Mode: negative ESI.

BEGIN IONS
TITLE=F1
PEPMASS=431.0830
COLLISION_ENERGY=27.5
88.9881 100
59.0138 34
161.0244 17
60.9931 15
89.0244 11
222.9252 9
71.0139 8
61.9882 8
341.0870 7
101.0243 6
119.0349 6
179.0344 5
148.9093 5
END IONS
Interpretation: Small ions: 89.0244 C3H5O3-, 71.0139 C3H3O2-, 59.0138 C2H3O2-. No confident formula. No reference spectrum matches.

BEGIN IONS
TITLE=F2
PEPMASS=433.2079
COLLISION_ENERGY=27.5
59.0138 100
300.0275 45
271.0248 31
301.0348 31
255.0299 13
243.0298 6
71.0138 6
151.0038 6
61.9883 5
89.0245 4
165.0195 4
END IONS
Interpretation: The ion is C20H33O10-.

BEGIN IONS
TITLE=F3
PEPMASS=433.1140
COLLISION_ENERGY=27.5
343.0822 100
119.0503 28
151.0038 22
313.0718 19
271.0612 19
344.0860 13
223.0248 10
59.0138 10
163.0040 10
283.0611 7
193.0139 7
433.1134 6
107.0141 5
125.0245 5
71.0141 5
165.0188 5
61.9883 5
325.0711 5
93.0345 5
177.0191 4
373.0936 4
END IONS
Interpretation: Mass differences fit C6H10O5 to 271.0612. Likely 8-C-Glucosylnaringenin, O=C1CC(c2ccc(O)cc2)Oc2c1c(O)cc(O)c2C1OC(CO)C(O)C(O)C1O or a close isomer (C21H22O10, [M-H]-). Likely class: Flavonoids.
Structure candidates for C21H22O10 [M-H]-, most likely first: Hemiphloin, O=C1CC(c2ccc(O)cc2)Oc2cc(O)c(C3OC(CO)C(O)C(O)C3O)c(O)c21 0.17; 8-C-Glucosylnaringenin, O=C1CC(c2ccc(O)cc2)Oc2c1c(O)cc(O)c2C1OC(CO)C(O)C(O)C1O 0.13; other 0.70

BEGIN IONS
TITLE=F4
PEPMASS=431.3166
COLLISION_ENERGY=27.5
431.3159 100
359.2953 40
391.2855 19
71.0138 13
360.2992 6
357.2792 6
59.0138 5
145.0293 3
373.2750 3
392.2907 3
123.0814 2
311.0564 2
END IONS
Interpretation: Fragment formulas: 391.2855 C24H39O4-, 71.0138 C3H3O2-, 59.0138 C2H3O2-. The ion is C27H43O4-.

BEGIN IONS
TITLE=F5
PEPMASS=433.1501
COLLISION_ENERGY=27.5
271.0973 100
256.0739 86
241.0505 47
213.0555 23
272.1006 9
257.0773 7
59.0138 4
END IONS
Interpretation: Mass differences fit C6H10O5 to 271.0973. Ion C22H25O9-, likely [M-H]- of C22H26O9; structure open.

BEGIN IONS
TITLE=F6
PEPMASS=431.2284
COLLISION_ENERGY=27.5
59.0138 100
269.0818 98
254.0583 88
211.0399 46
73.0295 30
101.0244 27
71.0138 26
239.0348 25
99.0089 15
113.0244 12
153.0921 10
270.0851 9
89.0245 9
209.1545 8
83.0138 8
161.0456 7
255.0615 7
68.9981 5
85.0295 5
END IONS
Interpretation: Assigned ions: 211.0399 C13H7O3-, 59.0138 C2H3O2-. Tentative composition C21H35O9-.

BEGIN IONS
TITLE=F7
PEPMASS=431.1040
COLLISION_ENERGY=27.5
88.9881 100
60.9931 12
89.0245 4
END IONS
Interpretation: Formula candidates: C14H23O15- 0.81; C27H15N2O4- 0.19. Under C14H23O15-: fragments: 89.0245 C3H5O3-, 88.9881 C2HO4-, 60.9931 CHO3-. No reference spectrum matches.

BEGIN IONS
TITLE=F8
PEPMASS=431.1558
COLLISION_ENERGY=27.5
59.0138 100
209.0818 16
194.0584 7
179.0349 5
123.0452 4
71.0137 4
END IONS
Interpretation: Likely Syringin, COc1cc(C=CCO)cc(OC)c1OC1OC(CO)C(O)C(O)C1O or a close isomer (C17H24O9, [M+CH3COO]-). Likely class: Organooxygen compounds.
Structure candidates for C17H24O9 [M+CH3COO]-, most likely first: Syringin, COc1cc(C=CCO)cc(OC)c1OC1OC(CO)C(O)C(O)C1O 0.71; COc1ccc(C=CCO)c(OC)c1OC1OC(CO)C(O)C(O)C1O 0.05; COc1cc(C=CCO)c(OC)c(OC2OC(CO)C(O)C(O)C2O)c1 0.04; other 0.20

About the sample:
Organism listed for the study: Arundina graminifolia
MS platform: Q Exactive
Title: Reference metabolome of Arundina graminifolia, several tissues, redundant spectra removed
